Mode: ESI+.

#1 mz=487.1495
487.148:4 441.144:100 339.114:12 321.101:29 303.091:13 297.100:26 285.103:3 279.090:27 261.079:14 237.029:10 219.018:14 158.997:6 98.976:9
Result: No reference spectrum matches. Tentative formulas, best first: C19H27N4O9S+ (87% of fragment height). Precursor loses CH2O2 to 441.144. Elutes at 88 s.

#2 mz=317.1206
317.121:100[precursor] 277.815:2 271.107:7 243.113:2 217.126:9 216.124:3 207.912:2 203.052:8[C6H12NaO6+] 185.042:14[C6H10NaO5+] 155.068:18[C6H12NaO3+] 77.067:1
Result: Ion C12H22NaO8+, likely [M+Na]+ of C12H22O8; structure open. Estimated probability 0.83. Elutes at 91 s.

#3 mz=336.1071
336.108:14[precursor] 318.098:3 290.102:100[C15H16NO5+ (loss of CH2O2)] 288.086:3 272.092:8[C15H14NO4+ (loss of CH2O2 + H2O)] 260.092:24[C14H14NO4+ (loss of C2H4O3)] 259.085:6 246.076:8[C13H12NO4+ (loss of C3H6O3)] 244.096:3 242.082:8[C14H12NO3+ (loss of C2H6O4)] 214.087:13[C13H12NO2+] 162.056:8[C9H8NO2+] 136.075:3
Result: Ion C16H18NO7+, likely [M+H]+ of C16H17NO7; structure open. Estimated probability 0.72. Elutes at 96 s.
Ranked candidates for C16H17NO7 [M+H]+: Salfredin A7, CC(C(=O)O)C1Cc2c(cc3c(c2O)CN(C(C)C(=O)O)C3=O)O1: 0.13 | CCN1C(=O)c2c(cc3c(c2O)OCO3)C2=CC(O)C(O)C(O)C21: 0.03 | none of these: 0.84

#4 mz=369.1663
333.145:7[C17H21N2O5+ (loss of 2 H2O)] 194.081:5[C10H12NO3+] 182.081:100[C9H12NO3+] 164.071:94[C9H10NO2+] 152.071:3 136.076:10[C8H10NO+] 110.060:5[C6H8NO+]
Result: Best ion formula, uncertain: C17H25N2O7+. This ion alone may not settle the call. Estimated probability 0.80. Elutes at 98 s.

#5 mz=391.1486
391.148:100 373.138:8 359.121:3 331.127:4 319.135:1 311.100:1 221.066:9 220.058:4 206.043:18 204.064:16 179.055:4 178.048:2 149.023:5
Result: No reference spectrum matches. Tentative formulas, best first: C17H24N2NaO7+ (96% of fragment height). Precursor loses H2O to 373.138, CH4O to 359.121, C2H4O2 to 331.127. Elutes at 99 s.

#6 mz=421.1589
421.159:100[precursor] 403.148:13[C18H24N2NaO7+ (loss of H2O)] 389.134:2 361.138:6[C16H22N2NaO6+ (loss of C2H4O2)] 341.112:6 234.074:16[C10H13NNaO4+] 222.074:14[C9H13NNaO4+] 221.066:15[C8H13O7+] 208.058:13[C8H11NNaO4+] 206.043:39[C8H9NNaO4+] 205.072:6[C8H13O6+] 192.064:3[C8H11NNaO3+] 179.055:6[C6H11O6+] 162.053:4[C7H9NNaO2+]
Result: Best ion formula, uncertain: C18H26N2NaO8+. Estimated probability 0.60. Elutes at 99 s.

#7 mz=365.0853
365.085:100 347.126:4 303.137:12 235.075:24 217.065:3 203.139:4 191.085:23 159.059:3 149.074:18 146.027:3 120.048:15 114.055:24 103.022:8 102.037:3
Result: Best ion formula, uncertain: C15H18NaO9+. A better scan would help confirm this. Elutes at 99 s.

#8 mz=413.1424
281.099:78[C10H13N6O4+] 162.041:90[C6H4N5O+] 136.062:100[C5H6N5+ protonated adenine] 120.066:17[C4H10NO3+]
Result: Likely N6-Threonylcarbamoyladenosine, CC(O)C(NC(=O)Nc1ncnc2c1ncn2C1OC(CO)C(O)C1O)C(=O)O (C15H20N6O8, [M+H]+). Estimated probability 0.76. Elutes at 102 s.
Ranked candidates for C15H20N6O8 [M+H]+: N6-Threonylcarbamoyladenosine, CC(O)C(NC(=O)Nc1ncnc2c1ncn2C1OC(CO)C(O)C1O)C(=O)O: 0.76 | none of these: 0.24

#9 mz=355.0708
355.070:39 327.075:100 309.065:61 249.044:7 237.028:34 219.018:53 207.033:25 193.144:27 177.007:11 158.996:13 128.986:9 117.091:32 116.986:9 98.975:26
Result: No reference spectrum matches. Formula: undetermined. Precursor loses CO to 327.075, CH2O2 to 309.065. Low-mass fragments fit 117.091 C6H13O2+. Elutes at 102 s.

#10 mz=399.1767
363.156:10[C18H23N2O6+ (loss of 2 H2O)] 317.114:5[C16H17N2O5+ (loss of C2H10O3)] 299.103:5[C16H15N2O4+] 271.108:19[C15H15N2O3+] 243.113:5 212.092:77[C10H14NO4+] 200.092:4 194.081:100[C10H12NO3+] 182.081:39[C9H12NO3+] 166.086:9[C9H12NO2+] 152.071:20[C8H10NO2+]
Result: Best ion formula, uncertain: C18H27N2O8+. Estimated probability 0.84. Elutes at 103 s.

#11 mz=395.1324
395.132:100[precursor] 358.337:2 330.359:2 318.929:3 233.079:14[C11H14NaO4+] 232.070:23[C11H13NaO4+•] 185.042:3[C6H10NaO5+] 165.950:2 122.949:2
Result: [M+Na]+ of C17H24O9; probably Syringin, COc1cc(C=CCO)cc(OC)c1OC1OC(CO)C(O)C(O)C1O or a near isomer. Likely class: Organooxygen compounds. Estimated probability 0.87. Elutes at 104 s.
Ranked candidates for C17H24O9 [M+Na]+: Syringin, COc1cc(C=CCO)cc(OC)c1OC1OC(CO)C(O)C(O)C1O: 0.87 | none of these: 0.13

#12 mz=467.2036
305.150:100[C16H21N2O4+] 288.123:14[C16H18NO4+] 287.138:6 269.129:61[C16H17N2O2+] 260.128:35[C15H18NO3+] 246.112:25[C14H16NO3+] 241.134:12[C15H17N2O+] 218.119:5[C13H16NO2+] 216.103:10[C13H14NO2+] 213.102:12[C13H13N2O+] 166.087:65[C9H12NO2+] 140.071:26[C7H10NO2+] 138.091:33[C8H12NO+] 85.029:5[C4H5O2+]
Result: Best ion formula, uncertain: C22H31N2O9+. Estimated probability 0.62. Elutes at 105 s.

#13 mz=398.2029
295.102:11[C11H19O9+] 259.081:20 241.071:12 201.112:7[C10H17O4+] 163.060:21[C6H11O5+] 145.050:76[C6H9O4+] 133.050:63[C5H9O4+] 127.039:45[C6H7O3+] 115.039:53[C5H7O3+] 111.081:7[C7H11O+] 109.029:9[C6H5O2+] 97.029:71[C5H5O2+] 87.044:16[C4H7O2+] 85.029:100[C4H5O2+]
Result: Tentatively C=C(C)CCOC1OC(COC2OCC(O)C(O)C2O)C(O)C(O)C1O or a related isomer (C16H28O10, [M+NH4]+). Likely class: Fatty Acyls. Estimated probability 0.52. Elutes at 106 s.
Ranked candidates for C16H28O10 [M+NH4]+: C=C(C)CCOC1OC(COC2OCC(O)C(O)C2O)C(O)C(O)C1O: 0.08 | C=C(C)CCOC1OC(COC2OC(CO)C(O)C2O)C(O)C(O)C1O: 0.05 | CCC=CCOC1OC(COC2OCC(O)C(O)C2O)C(O)C(O)C1O: 0.05 | none of these: 0.82

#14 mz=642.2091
335.124:22 308.091:97 289.118:7 287.103:15 271.108:15 245.092:7 233.059:32 179.049:100 162.022:59[C5H8NO3S+] 144.012:8[C5H6NO2S+] 130.050:13[C5H8NO3+] 116.016:9[C4H6NOS+] 84.045:5[C4H6NO+] 76.022:37[C2H6NS+]
Result: Best ion formula, uncertain: C26H36N5O12S+. Likely class: Carboxylic acids and derivatives. Estimated probability 0.62. Elutes at 106 s.

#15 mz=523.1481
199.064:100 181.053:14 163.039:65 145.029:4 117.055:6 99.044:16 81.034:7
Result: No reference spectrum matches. Tentative formulas, best first: C23H28N2O10P+ (92% of fragment height). Under C23H28N2O10P+: peaks explained: 163.039 C9H7O3+, 117.055 C5H9O3+, 99.044 C5H7O2+, 81.034 C5H5O+. Elutes at 110 s.

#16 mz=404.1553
225.149:9[C13H21O3+] 225.077:5[C11H13O5+] 207.138:56[C13H19O2+] 207.066:19[C11H11O4+] 189.128:18[C13H17O+] 175.040:5[C10H7O3+] 149.096:9[C10H13O+] 147.117:14[C11H15+] 125.060:5[C7H9O2+] 123.117:100[C9H15+] 121.101:6[C9H13+] 109.101:9[C8H13+] 85.029:52[C4H5O2+] 81.070:6[C6H9+]
Result: Tentatively Sinapic acid O-glucoside, COc1cc(C=CC(=O)O)cc(OC)c1OC1OC(CO)C(O)C(O)C1O or a related isomer (C17H22O10, [M+NH4]+). Estimated probability 0.52. Elutes at 111 s.
Ranked candidates for C17H22O10 [M+NH4]+: Sinapic acid O-glucoside, COc1cc(C=CC(=O)O)cc(OC)c1OC1OC(CO)C(O)C(O)C1O: 0.25 | Sinapoylhexoside, COc1cc(C=CC(=O)OC2OC(CO)C(O)C(O)C2O)cc(OC)c1O: 0.24 | none of these: 0.51

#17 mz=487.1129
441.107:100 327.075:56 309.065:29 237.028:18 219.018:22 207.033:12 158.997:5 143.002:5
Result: Reads as metal adduct ion. Estimated probability 0.55. Elutes at 112 s.

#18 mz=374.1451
195.065:42[C10H11O4+] 177.055:100[C10H9O3+] 145.028:16[C9H5O2+] 85.029:4[C4H5O2+]
Result: Tentatively COc1cc(C=CC(=O)O)ccc1OC1OC(CO)C(O)C(O)C1O or a related isomer (C16H20O9, [M+NH4]+). Likely class: Organooxygen compounds. Estimated probability 0.61. Elutes at 115 s.
Ranked candidates for C16H20O9 [M+NH4]+: COc1cc(C=CC(=O)O)ccc1OC1OC(CO)C(O)C(O)C1O: 0.61 | Feruloyl Hexoside, COc1cc(C=CC(=O)OC2OC(CO)C(O)C(O)C2O)ccc1O: 0.12 | none of these: 0.27

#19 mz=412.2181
263.150:10[C12H23O6+] 259.081:9 241.071:11 223.060:7[C11H11O5+] 163.060:17[C6H11O5+] 145.050:77[C6H9O4+] 133.050:40[C5H9O4+] 127.039:48[C6H7O3+] 121.029:72[C7H5O2+] 115.039:39[C5H7O3+] 109.029:9[C6H5O2+] 97.029:66[C5H5O2+] 87.044:5[C4H7O2+] 85.029:100[C4H5O2+]
Result: [M+NH4]+ of C17H30O10; probably 3-Hexenylvicianoside, CCC=CCCOC1OC(COC2OCC(O)C(O)C2O)C(O)C(O)C1O or a near isomer. Estimated probability 0.73. Elutes at 116 s.
Ranked candidates for C17H30O10 [M+NH4]+: 3-Hexenylvicianoside, CCC=CCCOC1OC(COC2OCC(O)C(O)C2O)C(O)C(O)C1O: 0.39 | CCC=CCCOC1OC(COC2OC(CO)C(O)C2O)C(O)C(O)C1O: 0.09 | CCC=CCCOC1OC(COC2OCC(O)(CO)C2O)C(O)C(O)C1O: 0.04 | none of these: 0.48

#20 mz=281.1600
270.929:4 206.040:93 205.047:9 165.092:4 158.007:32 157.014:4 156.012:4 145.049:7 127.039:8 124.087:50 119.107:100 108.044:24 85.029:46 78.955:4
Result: Best ion formula, uncertain: C12H25O7+. Elutes at 116 s.

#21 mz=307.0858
307.086:100[precursor] 241.109:13[C13H13N4O+ (loss of H2O2S)] 204.044:35[C6H10N3O3S+] 184.007:19[C7H6NO3S+] 148.051:4[C7H6N3O+] 138.055:2[C7H8NO2+] 136.040:9[C7H6NO2+] 124.087:25[C6H10N3+] 123.079:9[C6H9N3+•] 122.071:3[C6H8N3+] 120.044:8[C7H6NO+] 108.044:2[C6H6NO+] 95.061:2[C5H7N2+] 93.034:4[C6H5O+]
Result: Likely Cc1cc(C)nc(NS(=O)(=O)c2ccc(NC=O)cc2)n1 (C13H14N4O3S, [M+H]+). Estimated probability 0.73. Elutes at 121 s.
Ranked candidates for C13H14N4O3S [M+H]+: Cc1cc(C)nc(NS(=O)(=O)c2ccc(NC=O)cc2)n1: 0.73 | none of these: 0.27

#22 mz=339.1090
321.097:18[C16H17O7+ (loss of H2O)] 177.055:100[C10H9O3+] 145.028:32[C9H5O2+] 117.034:4[C8H5O+] 109.029:7[C6H5O2+] 85.029:3 81.034:11[C5H5O+]
Result: Tentatively HY-N2723, COc1cc(C=CC(=O)OCC2OC(O)C(O)C(O)C2O)ccc1O or a related isomer (C16H20O9, [M+H-H2O]+). Likely class: Cinnamic acids and derivatives. Estimated probability 0.51. Elutes at 121 s.
Ranked candidates for C16H20O9 [M+H-H2O]+: HY-N2723, COc1cc(C=CC(=O)OCC2OC(O)C(O)C(O)C2O)ccc1O: 0.19 | Feruloyl Hexoside, COc1cc(C=CC(=O)OC2OC(CO)C(O)C(O)C2O)ccc1O: 0.14 | none of these: 0.67

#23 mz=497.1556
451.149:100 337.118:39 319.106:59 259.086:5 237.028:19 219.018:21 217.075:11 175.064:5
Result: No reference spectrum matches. Tentative formulas, best first: C25H25N2O9+ (89% of fragment height). Under C25H25N2O9+: main product ions: 451.149 C24H23N2O7+, 337.118 C19H17N2O4+, 259.086 C17H11N2O+, 217.075 C15H9N2+. Precursor loses CH2O2 to 451.149. Elutes at 122 s.

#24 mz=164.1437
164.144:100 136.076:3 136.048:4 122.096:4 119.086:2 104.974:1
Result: Ion C11H18N+, likely [M+H]+ of C11H17N; structure open. Elutes at 122 s.

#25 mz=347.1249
347.125:100[precursor] 329.113:23[C17H17N2O5+ (loss of H2O)] 311.102:15[C17H15N2O4+ (loss of 2 H2O)] 301.118:30[C16H17N2O4+ (loss of CH2O2)] 287.102:29[C15H15N2O4+ (loss of C2H4O2)] 283.107:13[C16H15N2O3+ (loss of CH2O2 + H2O)] 269.093:14[C15H13N2O3+ (loss of C2H6O3)] 268.097:14[C16H14NO3+ (loss of CH5NO3)] 241.097:33[C14H13N2O2+] 226.087:22[C14H12NO2+] 182.081:14[C9H12NO3+] 166.050:23[C8H8NO3+] 164.071:28[C9H10NO2+] 138.055:18[C7H8NO2+]
Result: Ion C17H19N2O6+, likely [M+H]+ of C17H18N2O6; structure open. Estimated probability 0.80. Elutes at 123 s.

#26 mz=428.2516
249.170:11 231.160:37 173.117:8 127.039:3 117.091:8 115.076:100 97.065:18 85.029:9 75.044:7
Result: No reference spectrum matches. Formula: undetermined. Low-mass fragments fit 173.117 C9H17O3+, 117.091 C6H13O2+, 115.076 C6H11O2+, 97.065 C6H9O+, 85.029 C4H5O2+, 75.044 C3H7O2+. Elutes at 125 s.

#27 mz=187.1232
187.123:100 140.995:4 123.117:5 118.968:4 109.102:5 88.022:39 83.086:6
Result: Best ion formula, uncertain: C12H15N2+. Elutes at 127 s.

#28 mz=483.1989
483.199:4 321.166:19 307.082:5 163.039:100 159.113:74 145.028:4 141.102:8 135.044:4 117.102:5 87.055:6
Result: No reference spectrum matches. Tentative formulas, best first: C22H31N2O10+ (95% of fragment height). Low-mass fragments fit 159.113 C7H15N2O2+, 141.102 C7H13N2O+, 87.055 C3H7N2O+. Elutes at 127 s.

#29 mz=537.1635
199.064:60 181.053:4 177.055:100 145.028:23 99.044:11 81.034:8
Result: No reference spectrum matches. Tentative formulas, best first: C24H30N2O10P+ (97% of fragment height). Low-mass fragments fit 99.044 C5H7O2+, 81.034 C5H5O+. Elutes at 129 s.

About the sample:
Sample origin: Cucumis melo
Instrument: Q Exactive
Study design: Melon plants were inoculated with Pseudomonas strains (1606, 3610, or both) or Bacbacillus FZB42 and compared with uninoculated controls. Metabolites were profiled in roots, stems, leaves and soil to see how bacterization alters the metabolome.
Treatment: Pseudomonas 3610
Material: leaf 4
Project: bacterized plants
